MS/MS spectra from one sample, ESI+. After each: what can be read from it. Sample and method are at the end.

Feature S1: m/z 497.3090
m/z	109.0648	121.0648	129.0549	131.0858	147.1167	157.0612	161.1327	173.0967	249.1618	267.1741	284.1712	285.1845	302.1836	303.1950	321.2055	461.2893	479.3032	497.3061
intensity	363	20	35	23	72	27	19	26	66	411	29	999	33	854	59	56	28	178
Likely formula C27H44O8 ([M+H]+, ion C27H45O8+). Confidence 0.95. Retention time: 217 s.
Annotated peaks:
  109.0648 = C7H9O+
  147.1167 = C11H15+
  267.1741 = C19H23O+
  303.1950 = C19H27O3+ (C8H18O5 lost)
  321.2055 = C19H29O4+ (C8H16O4 lost)
  461.2893 = C27H41O6+ (2 H2O lost)
  497.3061 = precursor

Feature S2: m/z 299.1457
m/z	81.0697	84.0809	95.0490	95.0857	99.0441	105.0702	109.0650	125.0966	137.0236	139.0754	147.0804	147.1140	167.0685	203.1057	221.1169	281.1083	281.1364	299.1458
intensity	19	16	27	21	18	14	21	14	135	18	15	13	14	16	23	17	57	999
Neutral losses: H2O to 281.1364. Low-mass fragments fit 125.0966 C8H13O+, 109.0650 C7H9O+, 105.0702 C8H9+, 99.0441 C5H7O2+, 95.0857 C7H11+, 95.0490 C6H7O+, 84.0809 C5H10N+, 81.0697 C6H9+. Retention time: 178 s.

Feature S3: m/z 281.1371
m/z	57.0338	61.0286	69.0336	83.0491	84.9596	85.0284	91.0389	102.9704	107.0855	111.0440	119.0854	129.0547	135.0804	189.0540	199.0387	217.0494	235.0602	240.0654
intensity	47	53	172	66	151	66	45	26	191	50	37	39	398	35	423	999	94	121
Ion formula C15H21O5+; adduct and structure open. Much of the strong signal is not assigned to this ion. Retention time: 358 s.

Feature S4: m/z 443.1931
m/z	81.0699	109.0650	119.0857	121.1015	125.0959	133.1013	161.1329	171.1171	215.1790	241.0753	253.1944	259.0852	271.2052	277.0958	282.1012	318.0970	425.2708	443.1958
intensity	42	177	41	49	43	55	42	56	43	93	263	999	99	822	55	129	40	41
Low-mass fragments fit 171.1171 C13H15+, 133.1013 C10H13+, 109.0650 C7H9O+. Retention time: 261 s.

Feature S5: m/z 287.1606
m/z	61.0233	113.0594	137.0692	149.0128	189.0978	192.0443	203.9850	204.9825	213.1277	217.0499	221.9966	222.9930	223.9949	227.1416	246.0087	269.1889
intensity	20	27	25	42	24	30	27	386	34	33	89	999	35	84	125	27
Tentative composition C16H24NaO3+. This ion alone may not settle the call. Much of the strong signal is not assigned to this ion. Retention time: 398 s.

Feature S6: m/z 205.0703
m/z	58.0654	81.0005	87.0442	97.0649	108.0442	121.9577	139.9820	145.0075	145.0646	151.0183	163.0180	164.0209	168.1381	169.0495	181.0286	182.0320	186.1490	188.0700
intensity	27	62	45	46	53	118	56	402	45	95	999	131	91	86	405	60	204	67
Tentative composition C8H13O6+. This ion alone may not settle the call. Much of the strong signal is not assigned to this ion. Retention time: 151 s.

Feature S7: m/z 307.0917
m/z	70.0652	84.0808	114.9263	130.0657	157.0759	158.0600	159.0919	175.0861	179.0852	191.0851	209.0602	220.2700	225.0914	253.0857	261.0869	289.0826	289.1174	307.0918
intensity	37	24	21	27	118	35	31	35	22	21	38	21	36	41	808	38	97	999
Likely formula C14H14N2O6 ([M+H]+, ion C14H15N2O6+). This scan alone may not settle the call. Confidence 0.85. Retention time: 139 s.
Annotated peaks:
  70.0652 = C4H8N+
  157.0759 = C10H9N2+ (C4H6O6 lost)
  158.0600 = C10H8NO+ (C4H7NO5 lost)
  175.0861 = C10H11N2O+ (C4H4O5 lost)
  261.0869 = C13H13N2O4+ (CH2O2 lost)
  289.0826 = C14H13N2O5+ (H2O lost)
  307.0918 = precursor

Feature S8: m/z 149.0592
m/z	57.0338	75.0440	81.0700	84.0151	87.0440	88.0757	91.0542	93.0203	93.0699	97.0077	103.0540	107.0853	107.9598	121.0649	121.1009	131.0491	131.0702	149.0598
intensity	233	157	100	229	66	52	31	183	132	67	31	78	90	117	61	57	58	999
Ion formula C9H9O2+; adduct and structure open. Retention time: 252 s.

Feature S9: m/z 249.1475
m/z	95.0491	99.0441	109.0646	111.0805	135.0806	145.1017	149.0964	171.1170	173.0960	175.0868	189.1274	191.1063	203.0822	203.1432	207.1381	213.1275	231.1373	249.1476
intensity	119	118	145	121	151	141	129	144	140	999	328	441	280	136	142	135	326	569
Likely formula C15H20O3 ([M+H]+, ion C15H21O3+). Confidence 0.85. Retention time: 211 s.
Ranked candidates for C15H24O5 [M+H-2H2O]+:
  13% Dihydroartemisinin, CC1CCC2C(C)C(O)OC3OC4(C)CCC1C32OO4
  87% other
Annotated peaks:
  95.0491 = C6H7O+ (C9H14O2 lost)
  99.0441 = C5H7O2+ (C10H14O lost)
  109.0646 = C7H9O+ (C8H12O2 lost)
  111.0805 = C7H11O+ (C8H10O2 lost)
  135.0806 = C9H11O+ (C6H10O2 lost)
  145.1017 = C11H13+ (C4H8O3 lost)
  149.0964 = C10H13O+ (C5H8O2 lost)
  171.1170 = C13H15+ (C2H6O3 lost)
  173.0960 = C12H13O+ (C3H8O2 lost)
  189.1274 = C13H17O+ (C2H4O2 lost)
  191.1063 = C12H15O2+ (C3H6O lost)
  203.1432 = C14H19O+ (CH2O2 lost)
  207.1381 = C13H19O2+ (C2H2O lost)
  213.1275 = C15H17O+ (2 H2O lost)
  231.1373 = C15H19O2+ (H2O lost)
  249.1476 = precursor

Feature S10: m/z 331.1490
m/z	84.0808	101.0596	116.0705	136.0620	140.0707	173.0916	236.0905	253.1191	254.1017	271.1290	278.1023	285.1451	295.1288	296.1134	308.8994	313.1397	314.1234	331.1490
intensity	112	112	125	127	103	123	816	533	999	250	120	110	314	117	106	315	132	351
Likely formula C14H22N2O7 ([M+H]+, ion C14H23N2O7+). Confidence 0.75. Retention time: 132 s.
Annotated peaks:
  84.0808 = C5H10N+
  101.0596 = C5H9O2+
  116.0705 = C5H10NO2+
  140.0707 = C7H10NO2+ (C7H13NO5 lost)
  173.0916 = C7H13N2O3+ (C7H10O4 lost)
  253.1191 = C12H17N2O4+ (C2H6O3 lost)
  254.1017 = C12H16NO5+ (C2H7NO2 lost)
  271.1290 = C12H19N2O5+ (C2H4O2 lost)
  278.1023 = C14H16NO5+ (2 H2O + NH3 lost)
  285.1451 = C13H21N2O5+ (CH2O2 lost)
  295.1288 = C14H19N2O5+ (2 H2O lost)
  296.1134 = C14H18NO6+ (H2O + NH3 lost)
  313.1397 = C14H21N2O6+ (H2O lost)
  314.1234 = C14H20NO7+ (NH3 lost)
  331.1490 = precursor

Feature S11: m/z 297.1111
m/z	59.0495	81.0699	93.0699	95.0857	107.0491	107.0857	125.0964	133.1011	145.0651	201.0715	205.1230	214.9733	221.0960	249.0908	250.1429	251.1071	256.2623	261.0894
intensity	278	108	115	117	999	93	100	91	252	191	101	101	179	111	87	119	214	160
Likely formula C18H16O4 ([M+H]+, ion C18H17O4+). Confidence 0.87. Retention time: 224 s.
Annotated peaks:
  59.0495 = C3H7O+
  81.0699 = C6H9+
  93.0699 = C7H9+
  95.0857 = C7H11+
  107.0491 = C7H7O+ (C11H10O3 lost)
  107.0857 = C8H11+ (C10H6O4 lost)
  133.1011 = C10H13+ (C8H4O4 lost)
  145.0651 = C10H9O+ (C8H8O3 lost)
  221.0960 = C16H13O+ (C2H4O3 lost)
  249.0908 = C17H13O2+ (CH4O2 lost)
  251.1071 = C17H15O2+ (CH2O2 lost)

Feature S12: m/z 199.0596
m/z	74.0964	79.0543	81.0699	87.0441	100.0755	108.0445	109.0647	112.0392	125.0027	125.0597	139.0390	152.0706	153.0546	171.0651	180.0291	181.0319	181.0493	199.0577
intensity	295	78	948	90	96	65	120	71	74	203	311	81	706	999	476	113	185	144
Likely formula C9H10O5 ([M+H]+, ion C9H11O5+). Confidence 0.71. Retention time: 96 s.
Annotated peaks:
  79.0543 = C6H7+ (C3H4O5 lost)
  81.0699 = C6H9+ (C3H2O5 lost)
  87.0441 = C4H7O2+ (C5H4O3 lost)
  109.0647 = C7H9O+ (C2H2O4 lost)
  125.0597 = C7H9O2+ (C2H2O3 lost)
  139.0390 = C7H7O3+ (C2H4O2 lost)
  153.0546 = C8H9O3+ (CH2O2 lost)
  171.0651 = C8H11O4+ (CO lost)
  181.0493 = C9H9O4+ (H2O lost)
  199.0577 = precursor

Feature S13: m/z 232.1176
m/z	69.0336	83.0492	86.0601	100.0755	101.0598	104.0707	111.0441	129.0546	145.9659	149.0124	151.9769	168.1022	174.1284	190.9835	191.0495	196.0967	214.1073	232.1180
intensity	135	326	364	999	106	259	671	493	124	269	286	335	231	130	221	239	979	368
Tentative composition C10H18NO5+. Confidence 0.78. Retention time: 133 s.
Annotated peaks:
  69.0336 = C4H5O+ (C6H13NO4 lost)
  83.0492 = C5H7O+ (C5H11NO4 lost)
  86.0601 = C4H8NO+ (C6H10O4 lost)
  100.0755 = C5H10NO+ (C5H8O4 lost)
  101.0598 = C5H9O2+ (C5H9NO3 lost)
  104.0707 = C4H10NO2+ (C6H8O3 lost)
  111.0441 = C6H7O2+ (C4H11NO3 lost)
  129.0546 = C6H9O3+ (C4H9NO2 lost)
  168.1022 = C9H14NO2+ (CH2O2 + H2O lost)
  196.0967 = C10H14NO3+ (2 H2O lost)
  214.1073 = C10H16NO4+ (H2O lost)
  232.1180 = precursor

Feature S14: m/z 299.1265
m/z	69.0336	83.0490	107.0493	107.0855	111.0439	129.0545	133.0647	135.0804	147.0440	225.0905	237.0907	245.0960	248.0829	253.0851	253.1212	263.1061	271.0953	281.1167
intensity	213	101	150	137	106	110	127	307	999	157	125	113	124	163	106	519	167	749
Tentatively Enterolactone, O=C1OCC(Cc2cccc(O)c2)C1Cc1cccc(O)c1 (C18H18O4, [M+H]+). Confidence 0.70. Retention time: 234 s.
Ranked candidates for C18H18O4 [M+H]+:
  70% Enterolactone, O=C1OCC(Cc2cccc(O)c2)C1Cc1cccc(O)c1
  30% other
Annotated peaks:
  69.0336 = C4H5O+
  83.0490 = C5H7O+
  107.0493 = C7H7O+ (C11H12O3 lost)
  107.0855 = C8H11+ (C10H8O4 lost)
  111.0439 = C6H7O2+ (C12H12O2 lost)
  129.0545 = C6H9O3+ (C12H10O lost)
  133.0647 = C9H9O+ (C9H10O3 lost)
  135.0804 = C9H11O+ (C9H8O3 lost)
  147.0440 = C9H7O2+ (C9H12O2 lost)
  225.0905 = C15H13O2+ (C3H6O2 lost)
  237.0907 = C16H13O2+ (C2H6O2 lost)
  245.0960 = C18H13O+ (3 H2O lost)
  248.0829 = C17H12O2+•
  253.0851 = C16H13O3+ (C2H6O lost)
  263.1061 = C18H15O2+ (2 H2O lost)
  281.1167 = C18H17O3+ (H2O lost)

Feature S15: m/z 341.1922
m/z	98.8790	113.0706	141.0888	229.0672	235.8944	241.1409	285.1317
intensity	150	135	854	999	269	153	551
Neutral losses: C4H8 to 285.1317. Low-mass fragments fit 113.0706 C5H9N2O+. Retention time: 462 s.

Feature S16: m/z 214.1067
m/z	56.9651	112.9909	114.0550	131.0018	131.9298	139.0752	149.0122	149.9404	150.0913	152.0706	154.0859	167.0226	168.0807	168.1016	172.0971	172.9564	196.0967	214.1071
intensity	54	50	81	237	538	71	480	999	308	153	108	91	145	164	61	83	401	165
Tentative composition C10H16NO4+. Much of the strong signal is not assigned to this ion. Retention time: 184 s.

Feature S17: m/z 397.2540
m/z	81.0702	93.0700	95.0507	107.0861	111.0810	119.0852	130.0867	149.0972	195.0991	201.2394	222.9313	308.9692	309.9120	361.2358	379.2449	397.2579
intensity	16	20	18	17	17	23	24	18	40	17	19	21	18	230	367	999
Candidate ion formulas, none certain: C20H38NaO6+ (67% of fragment height). Neutral losses: H2O to 379.2449. Low-mass fragments fit 130.0867 C6H12NO2+, 119.0852 C9H11+, 93.0700 C7H9+. Retention time: 281 s.

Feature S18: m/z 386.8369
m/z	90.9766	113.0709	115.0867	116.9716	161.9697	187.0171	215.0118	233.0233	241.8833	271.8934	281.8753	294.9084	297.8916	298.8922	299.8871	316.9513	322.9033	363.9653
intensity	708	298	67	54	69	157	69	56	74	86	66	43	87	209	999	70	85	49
Likely inorganic or metal-containing ion. Confidence 0.65. Retention time: 720 s.

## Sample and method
Source: Equus quagga boehmi
Mass spectrometer: Q Exactive
Extract: 50% methanol
Method: LC-MS/MS, Q Exactive, DDA
Material: feces
Dataset: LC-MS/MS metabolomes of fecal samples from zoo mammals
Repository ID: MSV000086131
